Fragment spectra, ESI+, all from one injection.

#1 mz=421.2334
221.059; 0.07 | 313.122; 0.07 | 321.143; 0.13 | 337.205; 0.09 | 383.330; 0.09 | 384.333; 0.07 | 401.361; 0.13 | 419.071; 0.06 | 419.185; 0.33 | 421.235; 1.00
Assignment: Ion formula probably C18H39NaO7P+. Retention time: 7.9 min.

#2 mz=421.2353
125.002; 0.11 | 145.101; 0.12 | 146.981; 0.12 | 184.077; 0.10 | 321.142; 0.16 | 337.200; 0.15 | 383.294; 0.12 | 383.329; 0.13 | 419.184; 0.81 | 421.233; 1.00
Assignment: Ion formula probably C18H39NaO7P+. This scan alone may not settle the call. Retention time: 7.9 min.

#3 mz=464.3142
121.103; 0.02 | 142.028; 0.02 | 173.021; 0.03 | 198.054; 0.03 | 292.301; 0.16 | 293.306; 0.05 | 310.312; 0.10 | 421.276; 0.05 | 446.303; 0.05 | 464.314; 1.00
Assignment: Likely formula C23H46NO6P ([M+H]+, ion C23H47NO6P+). Likely class: Glycerophospholipids. Retention time: 7.9 min.
Annotated peaks: 464.314: precursor; 446.303: C23H45NO5P+ (loss of H2O); 310.312: C20H40NO+; 292.301: C20H38N+; 173.021: C3H10O6P+

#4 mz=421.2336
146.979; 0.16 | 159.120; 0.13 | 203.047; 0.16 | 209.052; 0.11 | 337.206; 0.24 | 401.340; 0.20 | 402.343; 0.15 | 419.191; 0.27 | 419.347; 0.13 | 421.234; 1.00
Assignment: Ion formula probably C18H39NaO7P+. This scan alone may not settle the call. Retention time: 7.9 min.

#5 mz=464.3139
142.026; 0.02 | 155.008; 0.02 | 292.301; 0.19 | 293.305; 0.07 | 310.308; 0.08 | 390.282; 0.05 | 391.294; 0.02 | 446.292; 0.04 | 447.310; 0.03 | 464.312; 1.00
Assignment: A weak lead: LPE O-18:2, C23H46NO6P, [M+H]+. Retention time: 8.0 min.
Annotated peaks: 464.312: precursor; 391.294: C21H44O4P+ (loss of C2H3NO2); 310.308: C20H40NO+; 292.301: C20H38N+; 142.026: C2H9NO4P+

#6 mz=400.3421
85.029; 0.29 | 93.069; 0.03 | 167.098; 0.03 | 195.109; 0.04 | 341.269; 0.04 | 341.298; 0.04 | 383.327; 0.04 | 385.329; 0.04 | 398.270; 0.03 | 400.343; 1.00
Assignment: Ion formula probably C23H46NO4+. Likely class: Fatty Acyls. Retention time: 8.0 min.
Annotated peaks: 400.343: precursor; 341.269: C20H37O4+ (loss of C3H9N); 93.069: C7H9+; 85.029: C4H5O2+

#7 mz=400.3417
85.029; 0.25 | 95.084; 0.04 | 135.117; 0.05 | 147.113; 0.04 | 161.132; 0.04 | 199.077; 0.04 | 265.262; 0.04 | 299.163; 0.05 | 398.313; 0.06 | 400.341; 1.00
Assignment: Ion formula probably C23H46NO4+. Likely class: Fatty Acyls. Retention time: 8.0 min.
Annotated peaks: 400.341: precursor; 161.132: C12H17+; 135.117: C10H15+; 95.084: C7H11+; 85.029: C4H5O2+

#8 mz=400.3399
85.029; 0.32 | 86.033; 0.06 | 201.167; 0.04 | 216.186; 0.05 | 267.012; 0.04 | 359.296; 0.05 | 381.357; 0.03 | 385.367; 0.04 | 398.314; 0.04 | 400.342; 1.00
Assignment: Composition C23H46NO4+; not identified further. This scan alone may not settle the call. Retention time: 8.0 min.
Annotated peaks: 400.342: precursor; 85.029: C4H5O2+

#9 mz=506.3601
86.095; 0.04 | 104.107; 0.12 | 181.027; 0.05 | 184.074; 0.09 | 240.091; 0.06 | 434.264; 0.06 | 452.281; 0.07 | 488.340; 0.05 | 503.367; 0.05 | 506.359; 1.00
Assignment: Ion formula probably C26H53NO6P+. Retention time: 8.0 min.

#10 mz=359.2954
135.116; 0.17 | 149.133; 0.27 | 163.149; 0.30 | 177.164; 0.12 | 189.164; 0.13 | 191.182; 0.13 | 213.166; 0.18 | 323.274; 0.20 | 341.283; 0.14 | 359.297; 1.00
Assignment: Likely Lithocholic acid, CC(CCC(=O)O)C1CCC2C3CCC4CC(O)CCC4(C)C3CCC12C or a close isomer (C24H40O3, [M+H-H2O]+). Likely class: Steroids and steroid derivatives. Retention time: 8.0 min.
Chance of each structure: Lithocholic acid, CC(CCC(=O)O)C1CCC2C3CCC4CC(O)CCC4(C)C3CCC12C as [M+H-H2O]+ (17%); CC(CCC(=O)O)C1CCC2C3CCC4CC(O)CCC4(C)C3CC(C)C12 as [M+H-H2O]+ (6%); CC(CCC1CCC2C3CCC4CC(O)CCC4(C)C3CCC12C)C(=O)O as [M+H-H2O]+ (6%); 5beta-Chol-2-en-24-oic Acid, CC(CCC(=O)O)C1CCC2C3CCC4CC=CCC4(C)C3CCC12C as [M+H]+ (5%); CC(CCC1CCC2C3C(O)CC4CCCCC4(C)C3CCC12C)C(=O)O as [M+H-H2O]+ (4%); not listed (62%)
Annotated peaks: 359.297: precursor; 341.283: C24H37O+ (loss of H2O); 323.274: C24H35+ (loss of 2 H2O); 189.164: C14H21+; 177.164: C13H21+; 163.149: C12H19+; 149.133: C11H17+; 135.116: C10H15+

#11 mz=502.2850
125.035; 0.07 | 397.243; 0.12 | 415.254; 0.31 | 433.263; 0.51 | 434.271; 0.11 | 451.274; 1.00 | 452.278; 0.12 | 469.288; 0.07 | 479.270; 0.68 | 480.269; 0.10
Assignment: Ion formula probably C23H46NNaO7P+. This scan alone may not settle the call. Retention time: 8.1 min.

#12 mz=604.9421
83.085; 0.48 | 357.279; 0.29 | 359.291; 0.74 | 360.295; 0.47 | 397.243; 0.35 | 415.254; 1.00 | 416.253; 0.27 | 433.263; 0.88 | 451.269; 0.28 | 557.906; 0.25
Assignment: By mass alone: 83.085 C6H11+. No formula scored well. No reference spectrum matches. Retention time: 8.1 min.

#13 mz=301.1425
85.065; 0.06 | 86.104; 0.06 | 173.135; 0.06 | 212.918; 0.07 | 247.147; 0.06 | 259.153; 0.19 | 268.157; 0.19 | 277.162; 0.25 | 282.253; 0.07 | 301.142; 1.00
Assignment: Ion formula probably C16H22NaO4+. Another ion of the same compound would help confirm this. Retention time: 8.1 min.

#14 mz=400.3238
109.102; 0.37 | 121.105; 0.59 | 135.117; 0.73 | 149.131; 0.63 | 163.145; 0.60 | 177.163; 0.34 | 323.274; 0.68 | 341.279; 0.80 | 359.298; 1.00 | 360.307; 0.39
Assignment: Ion formula probably C26H42NO2+. Retention time: 8.1 min.

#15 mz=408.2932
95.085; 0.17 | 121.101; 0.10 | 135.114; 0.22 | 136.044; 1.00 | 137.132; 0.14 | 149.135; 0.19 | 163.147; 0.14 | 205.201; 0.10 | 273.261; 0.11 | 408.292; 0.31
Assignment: Ion formula probably C24H42NO2S+. This scan alone may not settle the call. Retention time: 8.2 min.
Chance of each structure for C24H41NO2S [M+H]+: COC(=O)C(CS)NCC=C(C)CCC=C(C)CCC=C(C)CCC=C(C)C (30%); COC(=O)C(N)CSCC=C(C)CCC=C(C)CCC=C(C)CCC=C(C)C (3%); not listed (67%)
Annotated peaks: 408.292: precursor; 273.261: C17H37S+; 163.147: C12H19+; 137.132: C10H17+; 136.044: C4H10NO2S+; 121.101: C9H13+; 95.085: C7H11+

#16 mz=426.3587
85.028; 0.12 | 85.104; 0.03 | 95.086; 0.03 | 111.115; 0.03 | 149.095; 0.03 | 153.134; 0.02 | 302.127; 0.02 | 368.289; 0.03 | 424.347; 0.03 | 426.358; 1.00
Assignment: Ion formula probably C25H48NO4+. Retention time: 8.2 min.

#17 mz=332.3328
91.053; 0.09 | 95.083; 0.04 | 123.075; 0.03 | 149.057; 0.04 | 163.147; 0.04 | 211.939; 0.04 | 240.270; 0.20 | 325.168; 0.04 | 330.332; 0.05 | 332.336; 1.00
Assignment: Ranked ion formulas (unconfirmed): C23H42N+, score 0.26. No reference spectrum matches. Retention time: 8.2 min.

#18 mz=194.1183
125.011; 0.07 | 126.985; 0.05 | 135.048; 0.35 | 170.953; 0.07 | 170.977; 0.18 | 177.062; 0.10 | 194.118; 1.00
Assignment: Ion formula probably C11H16NO2+. This scan alone may not settle the call. Retention time: 8.2 min.

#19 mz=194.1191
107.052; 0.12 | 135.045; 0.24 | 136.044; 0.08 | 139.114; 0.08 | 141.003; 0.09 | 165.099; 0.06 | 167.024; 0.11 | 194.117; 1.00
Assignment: Ion formula probably C11H16NO2+. This scan alone may not settle the call. Retention time: 8.3 min.

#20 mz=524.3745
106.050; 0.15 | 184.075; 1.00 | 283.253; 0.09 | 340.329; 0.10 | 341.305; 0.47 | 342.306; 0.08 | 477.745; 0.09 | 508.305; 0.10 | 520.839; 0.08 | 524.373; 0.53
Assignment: Composition C26H55NO7P+; not identified further. This scan alone may not settle the call. Retention time: 8.3 min.
Annotated peaks: 524.373: precursor; 341.305: C21H41O3+; 106.050: C3H8NO3+

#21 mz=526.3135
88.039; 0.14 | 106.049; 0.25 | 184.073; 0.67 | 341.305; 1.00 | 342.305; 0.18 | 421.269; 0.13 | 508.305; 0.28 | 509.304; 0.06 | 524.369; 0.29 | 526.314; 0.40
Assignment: A weak lead: LPS 18:0, C24H48NO9P, [M+H]+. Retention time: 8.3 min.
Annotated peaks: 526.314: precursor; 508.305: C24H47NO8P+ (loss of H2O); 421.269: C21H42O6P+; 341.305: C21H41O3+; 184.073: C5H15NO4P+; 106.049: C3H8NO3+; 88.039: C3H6NO2+

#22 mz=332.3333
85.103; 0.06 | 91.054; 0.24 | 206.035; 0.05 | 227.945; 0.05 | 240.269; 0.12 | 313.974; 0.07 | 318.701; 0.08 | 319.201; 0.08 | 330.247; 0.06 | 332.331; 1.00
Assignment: [M]+ of C23H42N; a weak lead is Benzyl-dimethyl-tetradecylammonium, CCCCCCCCCCCCCC[N+](C)(C)Cc1ccccc1 or something close to it. Retention time: 8.3 min.

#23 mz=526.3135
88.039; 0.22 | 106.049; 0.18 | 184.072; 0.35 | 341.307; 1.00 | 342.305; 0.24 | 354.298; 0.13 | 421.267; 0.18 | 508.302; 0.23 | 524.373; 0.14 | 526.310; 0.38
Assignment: Probably LPS 18:0, C24H48NO9P, as [M+H]+. Retention time: 8.3 min.
Annotated peaks: 526.310: precursor; 508.302: C24H47NO8P+ (loss of H2O); 354.298: C21H40NO3+; 341.307: C21H41O3+; 184.072: C5H15NO4P+; 106.049: C3H8NO3+; 88.039: C3H6NO2+

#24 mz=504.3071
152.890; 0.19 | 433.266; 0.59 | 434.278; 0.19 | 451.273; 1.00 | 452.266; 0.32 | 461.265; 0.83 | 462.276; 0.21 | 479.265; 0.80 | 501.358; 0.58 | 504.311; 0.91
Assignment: Composition C23H48NNaO7P+; not identified further. This scan alone may not settle the call. Retention time: 8.3 min.

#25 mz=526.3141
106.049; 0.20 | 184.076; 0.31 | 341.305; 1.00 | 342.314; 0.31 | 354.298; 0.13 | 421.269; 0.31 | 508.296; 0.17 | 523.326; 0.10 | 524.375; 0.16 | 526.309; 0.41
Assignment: Probably LPS 18:0, C24H48NO9P, as [M+H]+. Retention time: 8.3 min.
Annotated peaks: 526.309: precursor; 421.269: C21H42O6P+; 354.298: C21H40NO3+; 341.305: C21H41O3+; 184.076: C12H10NO+; 106.049: C3H8NO3+

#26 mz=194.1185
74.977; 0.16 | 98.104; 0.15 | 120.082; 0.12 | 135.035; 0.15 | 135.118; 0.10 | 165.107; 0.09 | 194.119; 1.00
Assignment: Ion formula probably C11H16NO2+. This scan alone may not settle the call. Retention time: 8.4 min.

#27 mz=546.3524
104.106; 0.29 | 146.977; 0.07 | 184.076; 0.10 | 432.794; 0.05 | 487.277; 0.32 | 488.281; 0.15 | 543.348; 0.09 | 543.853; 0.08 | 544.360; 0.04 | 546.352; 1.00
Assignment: A weak lead: LPC 18:0, C26H54NO7P, [M+Na]+. Retention time: 8.4 min.
Annotated peaks: 546.352: precursor; 487.277: C23H45NaO7P+ (loss of C3H9N); 184.076: C12H10NO+; 104.106: C5H14NO+

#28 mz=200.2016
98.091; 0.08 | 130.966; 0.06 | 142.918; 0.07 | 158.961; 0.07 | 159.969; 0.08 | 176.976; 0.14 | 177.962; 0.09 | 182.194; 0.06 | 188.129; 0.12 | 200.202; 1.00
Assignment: Ion formula probably C12H26NO+. This scan alone may not settle the call. Retention time: 8.5 min.

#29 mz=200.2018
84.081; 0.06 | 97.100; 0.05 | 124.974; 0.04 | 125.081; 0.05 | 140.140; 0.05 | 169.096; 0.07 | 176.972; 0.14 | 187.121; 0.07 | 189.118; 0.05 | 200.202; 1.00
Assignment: Ion formula probably C12H26NO+. This scan alone may not settle the call. Retention time: 8.5 min.

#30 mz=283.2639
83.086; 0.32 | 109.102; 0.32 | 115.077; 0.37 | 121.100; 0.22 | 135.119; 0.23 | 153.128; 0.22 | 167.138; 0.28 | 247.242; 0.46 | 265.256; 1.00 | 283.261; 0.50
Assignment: Composition C18H35O2+; not identified further. Retention time: 8.5 min.

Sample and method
Species: Mus musculus
MS platform: maXis
Run details: treatment: high-fat diet; method: reverse phase C18, ESI positive, maXis Impact HD; health: FVB NASH driven HCC, CD8ko; antibiotics: none; time: 6 months; material: feces; extract: ethanol-water (9:1); genotype: Cd8a knockout; strain: B6
Title: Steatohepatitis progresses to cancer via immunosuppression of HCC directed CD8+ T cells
